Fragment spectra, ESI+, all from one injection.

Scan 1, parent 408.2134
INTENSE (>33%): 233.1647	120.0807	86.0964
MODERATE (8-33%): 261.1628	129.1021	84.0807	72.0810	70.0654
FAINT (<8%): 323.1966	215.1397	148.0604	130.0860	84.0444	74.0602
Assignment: [M+H]+ of C20H29N3O6; a weak lead is Leu-Glu-Phe, CC(C)CC(N)C(=O)NC(CCC(=O)O)C(=O)NC(Cc1ccccc1)C(=O)O or something close to it. (p = 0.52). Elutes at 2.2 min.
Annotated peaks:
323.1966 = C17H27N2O4+ loss of C3H3NO2
233.1647 = C14H21N2O+
215.1397 = C10H19N2O3+
148.0604 = C5H10NO4+
130.0860 = C6H12NO2+
129.1021 = C6H13N2O+
120.0807 = C8H10N+
86.0964 = C5H12N+
84.0807 = C5H10N+
84.0444 = C4H6NO+
74.0602 = C3H8NO+
72.0810 = C4H10N+
70.0654 = C4H8N+

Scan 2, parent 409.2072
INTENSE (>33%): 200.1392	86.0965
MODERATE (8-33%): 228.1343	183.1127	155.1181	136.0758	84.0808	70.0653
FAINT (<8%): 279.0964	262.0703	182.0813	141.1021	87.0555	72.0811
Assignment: [M+H]+ of C19H28N4O6; a weak lead is Asn-Ile-Tyr, CCC(C)C(NC(=O)C(N)CC(N)=O)C(=O)NC(Cc1ccc(O)cc1)C(=O)O or something close to it. Class: Polypeptides. (p = 0.52). Elutes at 2.0 min.
Annotated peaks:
279.0964 = C13H15N2O5+
262.0703 = C13H12NO5+
228.1343 = C10H18N3O3+
200.1392 = C9H18N3O2+
183.1127 = C9H15N2O2+
182.0813 = C9H12NO3+
155.1181 = C8H15N2O+
141.1021 = C7H13N2O+
136.0758 = C8H10NO+
87.0555 = C3H7N2O+
86.0965 = C5H12N+
84.0808 = C5H10N+
72.0811 = C4H10N+
70.0653 = C4H8N+
Chance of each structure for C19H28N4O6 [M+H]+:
18% Asn-Ile-Tyr, CCC(C)C(NC(=O)C(N)CC(N)=O)C(=O)NC(Cc1ccc(O)cc1)C(=O)O
4% Asn-Leu-Tyr, CC(C)CC(NC(=O)C(N)CC(N)=O)C(=O)NC(Cc1ccc(O)cc1)C(=O)O
4% Ile-Asn-Tyr, CCC(C)C(N)C(=O)NC(CC(N)=O)C(=O)NC(Cc1ccc(O)cc1)C(=O)O
74% not listed

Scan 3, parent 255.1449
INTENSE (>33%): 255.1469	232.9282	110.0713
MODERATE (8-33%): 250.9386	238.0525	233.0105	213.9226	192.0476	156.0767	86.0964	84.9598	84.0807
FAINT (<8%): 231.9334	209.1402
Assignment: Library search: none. No confident formula. By mass alone: 86.0964 C5H12N+, 84.0807 C5H10N+. Commonly read as 84.0807 (lysine or pipecolate immonium), though other structures fit. Elutes at 1.8 min.

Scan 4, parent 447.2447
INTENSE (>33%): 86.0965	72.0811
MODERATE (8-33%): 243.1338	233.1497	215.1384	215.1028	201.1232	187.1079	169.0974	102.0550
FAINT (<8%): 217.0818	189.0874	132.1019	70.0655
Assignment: Tentative composition C19H35N4O8+. (p = 0.63). Elutes at 2.0 min.
Annotated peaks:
243.1338 = C11H19N2O4+
233.1497 = C10H21N2O4+
217.0818 = C8H13N2O5+
215.1384 = C10H19N2O3+
215.1028 = C9H15N2O4+
201.1232 = C9H17N2O3+
189.0874 = C7H13N2O4+
187.1079 = C8H15N2O3+
169.0974 = C8H13N2O2+
132.1019 = C6H14NO2+
102.0550 = C4H8NO2+
86.0965 = C5H12N+
72.0811 = C4H10N+
70.0655 = C4H8N+

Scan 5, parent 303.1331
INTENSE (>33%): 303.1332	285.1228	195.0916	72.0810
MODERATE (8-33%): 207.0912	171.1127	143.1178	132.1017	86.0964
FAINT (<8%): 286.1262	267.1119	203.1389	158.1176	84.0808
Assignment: Tentatively Aspergillspin B, OCC(O)C(O)CC(O)c1nccc2c1[nH]c1ccccc12 (C16H18N2O4, [M+H]+). (p = 0.64). Elutes at 2.2 min.
Annotated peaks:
303.1332 = C16H19N2O4+ (precursor)
285.1228 = C16H17N2O3+ loss of H2O
267.1119 = C16H15N2O2+ loss of 2 H2O
207.0912 = C14H11N2+ loss of C2H8O4
195.0916 = C13H11N2+
171.1127 = C8H15N2O2+
132.1017 = C6H14NO2+
86.0964 = C5H12N+
84.0808 = C5H10N+
72.0810 = C4H10N+
Chance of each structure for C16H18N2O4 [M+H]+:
64% Aspergillspin B, OCC(O)C(O)CC(O)c1nccc2c1[nH]c1ccccc12
36% not listed

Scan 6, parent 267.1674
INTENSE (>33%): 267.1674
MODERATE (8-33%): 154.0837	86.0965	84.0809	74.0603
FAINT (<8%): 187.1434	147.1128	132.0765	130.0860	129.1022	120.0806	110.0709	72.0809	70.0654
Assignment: [M+Na]+ of C12H24N2O3; a weak lead is Leucylleucine, CC(C)CC(N)C(=O)NC(CC(C)C)C(=O)O or something close to it. Class: Carboxylic acids and derivatives. (p = 0.56). Elutes at 2.1 min.
Annotated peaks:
267.1674 = C12H24N2NaO3+ (precursor)
187.1434 = C9H19N2O2+ loss of C3H5NaO
154.0837 = C6H13NNaO2+
147.1128 = C6H15N2O2+
130.0860 = C6H12NO2+
129.1022 = C6H13N2O+
120.0806 = C8H10N+
86.0965 = C5H12N+
84.0809 = C5H10N+
74.0603 = C3H8NO+
72.0809 = C4H10N+
70.0654 = C4H8N+
Chance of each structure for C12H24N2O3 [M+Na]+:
6% Isoleucylisoleucine, CCC(C)C(N)C(=O)NC(C(=O)O)C(C)CC
4% H-Ile-Leu-OH, CCC(C)C(N)C(=O)NC(CC(C)C)C(=O)O
4% Leucylleucine, CC(C)CC(N)C(=O)NC(CC(C)C)C(=O)O
86% not listed

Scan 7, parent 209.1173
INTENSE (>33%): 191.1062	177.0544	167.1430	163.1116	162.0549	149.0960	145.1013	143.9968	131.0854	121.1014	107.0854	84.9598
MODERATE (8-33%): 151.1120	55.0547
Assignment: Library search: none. No confident formula. Mass differences fit H2O to 191.1062, CH2O2 to 163.1116, C2H4O2 to 149.0960, CH2O2 + H2O to 145.1013. By mass alone: 151.1120 C10H15O+, 145.1013 C11H13+, 131.0854 C10H11+, 121.1014 C9H13+, 107.0854 C8H11+, 55.0547 C4H7+. Elutes at 2.1 min.

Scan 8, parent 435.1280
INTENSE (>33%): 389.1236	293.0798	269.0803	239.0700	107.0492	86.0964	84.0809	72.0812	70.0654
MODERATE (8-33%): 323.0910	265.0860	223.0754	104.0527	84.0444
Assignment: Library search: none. No confident formula. Mass differences fit CH2O2 to 389.1236. By mass alone: 107.0492 C7H7O+, 86.0964 C5H12N+, 84.0809 C5H10N+, 84.0444 C4H6NO+, 72.0812 C4H10N+, 70.0654 C4H8N+. Commonly read as 86.0964 (leucine or isoleucine immonium), 84.0809 (lysine or pipecolate immonium), 84.0444 (glutamate or glutamine fragment), though other structures fit. Elutes at 2.1 min.

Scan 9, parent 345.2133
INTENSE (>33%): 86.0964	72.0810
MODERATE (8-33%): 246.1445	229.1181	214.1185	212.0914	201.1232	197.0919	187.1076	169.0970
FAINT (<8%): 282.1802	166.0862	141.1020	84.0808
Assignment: Ion C15H29N4O5+, likely [M+H]+ of C15H28N4O5; structure open. (p = 0.94). Elutes at 2.2 min.
Annotated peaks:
282.1802 = C14H24N3O3+ loss of CH5NO2
246.1445 = C10H20N3O4+ loss of C5H9NO
229.1181 = C10H17N2O4+
214.1185 = C9H16N3O3+
212.0914 = C10H14NO4+
201.1232 = C9H17N2O3+
197.0919 = C9H13N2O3+
187.1076 = C8H15N2O3+
169.0970 = C8H13N2O2+
166.0862 = C9H12NO2+
141.1020 = C7H13N2O+
86.0964 = C5H12N+
84.0808 = C5H10N+
72.0810 = C4H10N+
Chance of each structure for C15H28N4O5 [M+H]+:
19% Val-Asn-Ile, CCC(C)C(NC(=O)C(CC(N)=O)NC(=O)C(N)C(C)C)C(=O)O
5% Val-Asn-Leu, CC(C)CC(NC(=O)C(CC(N)=O)NC(=O)C(N)C(C)C)C(=O)O
76% not listed

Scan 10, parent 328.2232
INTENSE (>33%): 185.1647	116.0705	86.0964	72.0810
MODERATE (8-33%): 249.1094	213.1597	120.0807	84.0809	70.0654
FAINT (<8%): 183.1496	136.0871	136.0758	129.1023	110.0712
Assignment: [M+H]+ of C16H29N3O4; a weak lead is Leu-Val-Pro, CC(C)CC(N)C(=O)NC(C(=O)N1CCCC1C(=O)O)C(C)C or something close to it. Class: Carboxylic acids and derivatives. (p = 0.52). Elutes at 2.1 min.
Annotated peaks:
213.1597 = C11H21N2O2+
185.1647 = C10H21N2O+
136.0871 = C7H10N3+
129.1023 = C6H13N2O+
120.0807 = C8H10N+
116.0705 = C5H10NO2+
110.0712 = C5H8N3+
86.0964 = C5H12N+
84.0809 = C5H10N+
72.0810 = C4H10N+
70.0654 = C4H8N+
Chance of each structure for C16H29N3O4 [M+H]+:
10% Ile-Val-Pro, CCC(C)C(N)C(=O)NC(C(=O)N1CCCC1C(=O)O)C(C)C
8% Val-Ile-Pro, CCC(C)C(NC(=O)C(N)C(C)C)C(=O)N1CCCC1C(=O)O
6% Leu-Val-Pro, CC(C)CC(N)C(=O)NC(C(=O)N1CCCC1C(=O)O)C(C)C
4% Val-Leu-Pro, CC(C)CC(NC(=O)C(N)C(C)C)C(=O)N1CCCC1C(=O)O
72% not listed

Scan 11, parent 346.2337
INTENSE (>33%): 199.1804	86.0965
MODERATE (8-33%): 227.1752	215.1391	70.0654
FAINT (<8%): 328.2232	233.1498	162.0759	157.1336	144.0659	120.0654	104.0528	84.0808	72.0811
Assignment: [M+H]+ of C16H31N3O5; a weak lead is Leu-Leu-Thr, CC(C)CC(N)C(=O)NC(CC(C)C)C(=O)NC(C(=O)O)C(C)O or something close to it. Class: Polypeptides. (p = 0.50). Elutes at 1.9 min.
Annotated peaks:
328.2232 = C16H30N3O4+ loss of H2O
227.1752 = C12H23N2O2+
215.1391 = C10H19N2O3+
199.1804 = C11H23N2O+
162.0759 = C6H12NO4+
157.1336 = C8H17N2O+
144.0659 = C6H10NO3+
86.0965 = C5H12N+
84.0808 = C5H10N+
72.0811 = C4H10N+
70.0654 = C4H8N+

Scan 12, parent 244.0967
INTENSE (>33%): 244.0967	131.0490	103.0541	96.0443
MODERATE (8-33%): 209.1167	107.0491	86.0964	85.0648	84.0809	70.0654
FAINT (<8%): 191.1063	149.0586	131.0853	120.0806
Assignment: Tentative composition C14H14NO3+. (p = 0.86). Elutes at 2.2 min.
Annotated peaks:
244.0967 = C14H14NO3+ (precursor)
131.0853 = C10H11+
131.0490 = C9H7O+
120.0806 = C8H10N+
107.0491 = C7H7O+
103.0541 = C8H7+
96.0443 = C5H6NO+
85.0648 = C5H9O+
70.0654 = C4H8N+
Chance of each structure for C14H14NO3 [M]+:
30% 2-(3-hydroxypyridin-1-ium-1-yl)-3-phenylpropanoate, O=C(O)C(Cc1ccccc1)[n+]1cccc(O)c1
70% not listed

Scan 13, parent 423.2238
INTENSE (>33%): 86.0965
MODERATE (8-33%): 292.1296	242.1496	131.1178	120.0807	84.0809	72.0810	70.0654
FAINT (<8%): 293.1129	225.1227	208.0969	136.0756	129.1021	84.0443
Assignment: [M+H]+ of C20H30N4O6; a weak lead is Ile-Gln-Tyr, CCC(C)C(N)C(=O)NC(CCC(N)=O)C(=O)NC(Cc1ccc(O)cc1)C(=O)O or something close to it. (p = 0.52). Elutes at 2.1 min.
Annotated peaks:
293.1129 = C14H17N2O5+
292.1296 = C14H18N3O4+
242.1496 = C11H20N3O3+
225.1227 = C11H17N2O3+
208.0969 = C11H14NO3+
136.0756 = C8H10NO+
131.1178 = C6H15N2O+
129.1021 = C6H13N2O+
120.0807 = C8H10N+
86.0965 = C5H12N+
84.0809 = C5H10N+
84.0443 = C4H6NO+
72.0810 = C4H10N+
70.0654 = C4H8N+
Chance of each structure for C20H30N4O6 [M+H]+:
22% Ile-Gln-Tyr, CCC(C)C(N)C(=O)NC(CCC(N)=O)C(=O)NC(Cc1ccc(O)cc1)C(=O)O
4% Leu-Gln-Tyr, CC(C)CC(N)C(=O)NC(CCC(N)=O)C(=O)NC(Cc1ccc(O)cc1)C(=O)O
74% not listed

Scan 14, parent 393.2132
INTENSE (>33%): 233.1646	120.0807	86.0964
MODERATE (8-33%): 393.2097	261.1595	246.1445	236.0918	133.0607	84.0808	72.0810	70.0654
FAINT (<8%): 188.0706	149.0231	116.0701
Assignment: [M+H]+ of C19H28N4O5; a weak lead is Leu-Phe-Asn, CC(C)CC(N)C(=O)NC(Cc1ccccc1)C(=O)NC(CC(N)=O)C(=O)O or something close to it. Class: Polypeptides. (p = 0.52). Elutes at 2.0 min.
Annotated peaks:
393.2097 = C19H29N4O5+ (precursor)
261.1595 = C15H21N2O2+
246.1445 = C10H20N3O4+
236.0918 = C12H14NO4+
233.1646 = C14H21N2O+
188.0706 = C11H10NO2+
149.0231 = C8H5O3+
133.0607 = C4H9N2O3+
120.0807 = C8H10N+
116.0701 = C5H10NO2+
86.0964 = C5H12N+
84.0808 = C5H10N+
72.0810 = C4H10N+
70.0654 = C4H8N+
Chance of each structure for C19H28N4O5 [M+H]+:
7% Leu-Phe-Asn, CC(C)CC(N)C(=O)NC(Cc1ccccc1)C(=O)NC(CC(N)=O)C(=O)O
4% Ile-Phe-Asn, CCC(C)C(N)C(=O)NC(Cc1ccccc1)C(=O)NC(CC(N)=O)C(=O)O
89% not listed

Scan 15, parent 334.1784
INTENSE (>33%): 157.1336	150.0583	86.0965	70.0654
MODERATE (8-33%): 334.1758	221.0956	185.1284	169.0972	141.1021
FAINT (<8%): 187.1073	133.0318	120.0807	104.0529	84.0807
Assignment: Tentative composition C17H24N3O4+. (p = 0.64). Elutes at 2.1 min.
Annotated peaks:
334.1758 = C17H24N3O4+ (precursor)
221.0956 = C16H13O+
187.1073 = C8H15N2O3+
185.1284 = C9H17N2O2+
169.0972 = C8H13N2O2+
157.1336 = C8H17N2O+
141.1021 = C7H13N2O+
120.0807 = C8H10N+
86.0965 = C5H12N+
84.0807 = C5H10N+
70.0654 = C4H8N+

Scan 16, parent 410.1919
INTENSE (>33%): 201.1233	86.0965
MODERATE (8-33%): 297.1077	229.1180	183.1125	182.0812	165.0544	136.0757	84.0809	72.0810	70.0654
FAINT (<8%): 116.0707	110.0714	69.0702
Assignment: [M+H]+ of C19H27N3O7; a weak lead is Ile-Asp-Tyr, CCC(C)C(N)C(=O)NC(CC(=O)O)C(=O)NC(Cc1ccc(O)cc1)C(=O)O or something close to it. Class: Polypeptides. (p = 0.52). Elutes at 2.1 min.
Annotated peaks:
297.1077 = C13H17N2O6+
229.1180 = C10H17N2O4+
201.1233 = C9H17N2O3+
183.1125 = C9H15N2O2+
182.0812 = C9H12NO3+
165.0544 = C9H9O3+
136.0757 = C8H10NO+
116.0707 = C5H10NO2+
110.0714 = C5H8N3+
86.0965 = C5H12N+
84.0809 = C5H10N+
72.0810 = C4H10N+
70.0654 = C4H8N+
Chance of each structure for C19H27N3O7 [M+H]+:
37% Ile-Asp-Tyr, CCC(C)C(N)C(=O)NC(CC(=O)O)C(=O)NC(Cc1ccc(O)cc1)C(=O)O
8% Leu-Asp-Tyr, CC(C)CC(N)C(=O)NC(CC(=O)O)C(=O)NC(Cc1ccc(O)cc1)C(=O)O
55% not listed

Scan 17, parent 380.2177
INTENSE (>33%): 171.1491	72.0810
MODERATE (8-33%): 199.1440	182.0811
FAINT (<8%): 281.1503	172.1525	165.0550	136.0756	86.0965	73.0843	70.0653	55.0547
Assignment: [M+H]+ of C19H29N3O5; probably Val-Val-Tyr, CC(C)C(N)C(=O)NC(C(=O)NC(Cc1ccc(O)cc1)C(=O)O)C(C)C or a near isomer. Class: Polypeptides. (p = 0.71). Elutes at 1.9 min.
Annotated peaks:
199.1440 = C10H19N2O2+
182.0811 = C9H12NO3+
171.1491 = C9H19N2O+
165.0550 = C9H9O3+
136.0756 = C8H10NO+
86.0965 = C5H12N+
72.0810 = C4H10N+
Chance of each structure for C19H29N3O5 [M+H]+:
71% Val-Val-Tyr, CC(C)C(N)C(=O)NC(C(=O)NC(Cc1ccc(O)cc1)C(=O)O)C(C)C
29% not listed

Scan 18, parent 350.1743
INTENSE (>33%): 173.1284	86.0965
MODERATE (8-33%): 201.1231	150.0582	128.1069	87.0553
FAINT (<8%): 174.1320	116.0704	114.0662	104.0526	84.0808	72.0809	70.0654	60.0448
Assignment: Ion C14H28N3O5S+, likely [M+H]+ of C14H27N3O5S; structure open. Class: Carboxylic acids and derivatives. (p = 0.99). Elutes at 1.9 min.
Annotated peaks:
201.1231 = C9H17N2O3+
173.1284 = C8H17N2O2+
150.0582 = C5H12NO2S+
128.1069 = C7H14NO+
114.0662 = C4H8N3O+
104.0526 = C4H10NS+
87.0553 = C3H7N2O+
86.0965 = C5H12N+
84.0808 = C5H10N+
72.0809 = C4H10N+
70.0654 = C4H8N+
60.0448 = C2H6NO+
Chance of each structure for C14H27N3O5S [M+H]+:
30% Ser-Ile-Met, CCC(C)C(NC(=O)C(N)CO)C(=O)NC(CCSC)C(=O)O
16% Ser-Leu-Met, CSCCC(NC(=O)C(CC(C)C)NC(=O)C(N)CO)C(=O)O
54% not listed

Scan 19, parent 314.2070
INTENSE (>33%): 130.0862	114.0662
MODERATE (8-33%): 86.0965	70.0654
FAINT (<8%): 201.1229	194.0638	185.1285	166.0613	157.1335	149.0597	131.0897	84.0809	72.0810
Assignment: Ion C15H28N3O4+, likely [M+H]+ of C15H27N3O4; structure open. (p = 0.75). Elutes at 2.1 min.
Annotated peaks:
201.1229 = C9H17N2O3+
166.0613 = C7H8N3O2+
130.0862 = C6H12NO2+
114.0662 = C4H8N3O+
86.0965 = C5H12N+
70.0654 = C4H8N+

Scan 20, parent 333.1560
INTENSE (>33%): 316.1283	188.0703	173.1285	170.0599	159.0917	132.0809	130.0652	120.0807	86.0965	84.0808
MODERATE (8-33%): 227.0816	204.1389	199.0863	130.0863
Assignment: Tentative composition C16H21N4O4+. Class: Carboxylic acids and derivatives. (p = 0.56). Elutes at 1.8 min.
Annotated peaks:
316.1283 = C16H18N3O4+ loss of NH3
227.0816 = C13H11N2O2+
204.1389 = C13H18NO+
199.0863 = C12H11N2O+
188.0703 = C11H10NO2+
173.1285 = C8H17N2O2+
170.0599 = C11H8NO+
159.0917 = C10H11N2+
132.0809 = C9H10N+
130.0863 = C6H12NO2+
130.0652 = C9H8N+
120.0807 = C8H10N+
86.0965 = C5H12N+
84.0808 = C5H10N+
Chance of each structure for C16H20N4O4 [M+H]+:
15% Glutaminyl-tryptophan, NC(=O)CCC(N)C(=O)NC(Cc1c[nH]c2ccccc12)C(=O)O
8% tryptophylglutamine, NC(=O)CCC(NC(=O)C(N)Cc1c[nH]c2ccccc12)C(=O)O
77% not listed

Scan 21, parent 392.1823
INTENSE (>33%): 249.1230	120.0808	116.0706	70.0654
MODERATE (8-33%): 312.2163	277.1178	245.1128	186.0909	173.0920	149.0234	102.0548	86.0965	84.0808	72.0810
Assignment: [M+H]+ of C19H25N3O6; a weak lead is Glu-Phe-Pro, NC(CCC(=O)O)C(=O)NC(Cc1ccccc1)C(=O)N1CCCC1C(=O)O or something close to it. Class: Carboxylic acids and derivatives. (p = 0.69). Elutes at 2.1 min.
Annotated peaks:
277.1178 = C14H17N2O4+
249.1230 = C13H17N2O3+
245.1128 = C10H17N2O5+
186.0909 = C12H12NO+
173.0920 = C7H13N2O3+
149.0234 = C8H5O3+
120.0808 = C8H10N+
116.0706 = C5H10NO2+
102.0548 = C4H8NO2+
86.0965 = C5H12N+
84.0808 = C5H10N+
72.0810 = C4H10N+
70.0654 = C4H8N+
Chance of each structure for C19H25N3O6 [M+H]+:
69% Glu-Phe-Pro, NC(CCC(=O)O)C(=O)NC(Cc1ccccc1)C(=O)N1CCCC1C(=O)O
31% not listed

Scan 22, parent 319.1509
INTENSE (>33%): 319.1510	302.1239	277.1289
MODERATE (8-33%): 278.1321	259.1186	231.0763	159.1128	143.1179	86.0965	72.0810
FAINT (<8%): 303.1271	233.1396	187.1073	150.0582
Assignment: Tentative composition C14H19N6O3+. (p = 0.77). Elutes at 2.0 min.
Annotated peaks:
319.1510 = C14H19N6O3+ (precursor)
302.1239 = C14H16N5O3+ loss of NH3
277.1289 = C13H17N4O3+ loss of CH2N2
259.1186 = C13H15N4O2+ loss of CH4N2O
233.1396 = C12H17N4O+ loss of C2H2N2O2
231.0763 = C12H11N2O3+ loss of C2H8N4
187.1073 = C8H15N2O3+
159.1128 = C7H15N2O2+
143.1179 = C7H15N2O+
86.0965 = C5H12N+
72.0810 = C4H10N+

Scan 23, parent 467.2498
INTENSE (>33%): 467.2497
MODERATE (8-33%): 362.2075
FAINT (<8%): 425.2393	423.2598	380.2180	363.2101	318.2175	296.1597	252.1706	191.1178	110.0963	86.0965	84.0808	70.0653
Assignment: Tentative composition C22H35N4O7+. (p = 0.58). Elutes at 2.2 min.
Annotated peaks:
467.2497 = C22H35N4O7+ (precursor)
425.2393 = C20H33N4O6+ loss of C2H2O
423.2598 = C21H35N4O5+ loss of CO2
380.2180 = C19H30N3O5+ loss of C3H5NO2
362.2075 = C19H28N3O4+
318.2175 = C18H28N3O2+
296.1597 = C14H22N3O4+
252.1706 = C13H22N3O2+
191.1178 = C11H15N2O+
110.0963 = C7H12N+
86.0965 = C5H12N+
84.0808 = C5H10N+
70.0653 = C4H8N+
Chance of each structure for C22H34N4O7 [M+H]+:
23% CC(=O)NC(CCCCN=c1ccn(CCCCC(NC(C)=O)C(=O)O)c(C)c1O)C(=O)O
77% not listed

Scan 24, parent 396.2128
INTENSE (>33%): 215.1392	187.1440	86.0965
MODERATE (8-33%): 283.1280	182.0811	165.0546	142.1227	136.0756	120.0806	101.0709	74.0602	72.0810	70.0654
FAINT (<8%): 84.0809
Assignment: Ion C19H30N3O6+, likely [M+H]+ of C19H29N3O6; structure open. Class: Polypeptides. (p = 0.99). Elutes at 2.2 min.
Annotated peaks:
283.1280 = C13H19N2O5+
215.1392 = C10H19N2O3+
187.1440 = C9H19N2O2+
182.0811 = C9H12NO3+
165.0546 = C9H9O3+
142.1227 = C8H16NO+
136.0756 = C8H10NO+
120.0806 = C8H10N+
101.0709 = C4H9N2O+
86.0965 = C5H12N+
84.0809 = C5H10N+
74.0602 = C3H8NO+
72.0810 = C4H10N+
70.0654 = C4H8N+
Chance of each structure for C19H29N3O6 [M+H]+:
27% Thr-Leu-Tyr, CC(C)CC(NC(=O)C(N)C(C)O)C(=O)NC(Cc1ccc(O)cc1)C(=O)O
11% Thr-Ile-Tyr, CCC(C)C(NC(=O)C(N)C(C)O)C(=O)NC(Cc1ccc(O)cc1)C(=O)O
62% not listed

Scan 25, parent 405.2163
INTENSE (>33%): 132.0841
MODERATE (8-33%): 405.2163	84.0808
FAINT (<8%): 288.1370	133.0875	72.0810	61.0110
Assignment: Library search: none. Formula candidates: C17H33N4O5S+, score 0.32. By mass alone: 84.0808 C5H10N+. Commonly read as 84.0808 (lysine or pipecolate immonium), though other structures fit. Elutes at 2.1 min.

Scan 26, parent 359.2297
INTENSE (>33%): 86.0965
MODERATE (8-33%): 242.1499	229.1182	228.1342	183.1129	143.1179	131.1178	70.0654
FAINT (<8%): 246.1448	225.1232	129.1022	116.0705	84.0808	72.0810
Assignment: [M+H]+ of C16H30N4O5; a weak lead is Ile-Gln-Val, CCC(C)C(N)C(=O)NC(CCC(N)=O)C(=O)NC(C(=O)O)C(C)C or something close to it. Class: Carboxylic acids and derivatives. (p = 0.52). Elutes at 2.2 min.
Annotated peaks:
246.1448 = C10H20N3O4+
242.1499 = C11H20N3O3+
229.1182 = C10H17N2O4+
228.1342 = C10H18N3O3+
225.1232 = C11H17N2O3+
183.1129 = C9H15N2O2+
143.1179 = C7H15N2O+
131.1178 = C6H15N2O+
129.1022 = C6H13N2O+
116.0705 = C5H10NO2+
86.0965 = C5H12N+
84.0808 = C5H10N+
72.0810 = C4H10N+
70.0654 = C4H8N+
Chance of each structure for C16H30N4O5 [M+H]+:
38% Ile-Gln-Val, CCC(C)C(N)C(=O)NC(CCC(N)=O)C(=O)NC(C(=O)O)C(C)C
11% Leu-Gln-Val, CC(C)CC(N)C(=O)NC(CCC(N)=O)C(=O)NC(C(=O)O)C(C)C
51% not listed

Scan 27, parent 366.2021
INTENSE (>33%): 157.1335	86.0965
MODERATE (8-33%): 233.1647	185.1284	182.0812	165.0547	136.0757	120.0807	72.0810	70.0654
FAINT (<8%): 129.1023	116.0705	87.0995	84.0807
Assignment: [M+H]+ of C18H27N3O5; a weak lead is Ala-Ile-Tyr, CCC(C)C(NC(=O)C(C)N)C(=O)NC(Cc1ccc(O)cc1)C(=O)O or something close to it. Class: Polypeptides. (p = 0.52). Elutes at 2.1 min.
Annotated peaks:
233.1647 = C14H21N2O+
185.1284 = C9H17N2O2+
182.0812 = C9H12NO3+
165.0547 = C9H9O3+
157.1335 = C8H17N2O+
136.0757 = C8H10NO+
129.1023 = C6H13N2O+
120.0807 = C8H10N+
86.0965 = C5H12N+
84.0807 = C5H10N+
72.0810 = C4H10N+
70.0654 = C4H8N+
Chance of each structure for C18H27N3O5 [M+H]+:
17% Ile-Ala-Tyr, CCC(C)C(N)C(=O)NC(C)C(=O)NC(Cc1ccc(O)cc1)C(=O)O
10% Ala-Ile-Tyr, CCC(C)C(NC(=O)C(C)N)C(=O)NC(Cc1ccc(O)cc1)C(=O)O
6% Leu-Ala-Tyr, CC(C)CC(N)C(=O)NC(C)C(=O)NC(Cc1ccc(O)cc1)C(=O)O
67% not listed

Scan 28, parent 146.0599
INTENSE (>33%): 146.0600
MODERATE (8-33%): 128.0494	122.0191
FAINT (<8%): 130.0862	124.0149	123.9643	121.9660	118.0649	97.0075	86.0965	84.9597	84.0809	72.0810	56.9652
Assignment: Tentative composition C9H8NO+. Elutes at 2.2 min.

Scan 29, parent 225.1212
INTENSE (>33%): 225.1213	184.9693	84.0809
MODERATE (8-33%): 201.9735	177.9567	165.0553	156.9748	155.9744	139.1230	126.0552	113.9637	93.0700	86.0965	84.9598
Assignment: Ion formula C9H18N2NaO3+; adduct and structure open. This ion alone may not settle the call. Elutes at 1.8 min.

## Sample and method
Species: Mus musculus
Instrument: Q Exactive
Preparation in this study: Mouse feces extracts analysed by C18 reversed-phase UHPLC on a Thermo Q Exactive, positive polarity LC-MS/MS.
Material: feces
Medium: normal chow diet
Genotype: wild type
Study: SEED - Fpr1
Keywords: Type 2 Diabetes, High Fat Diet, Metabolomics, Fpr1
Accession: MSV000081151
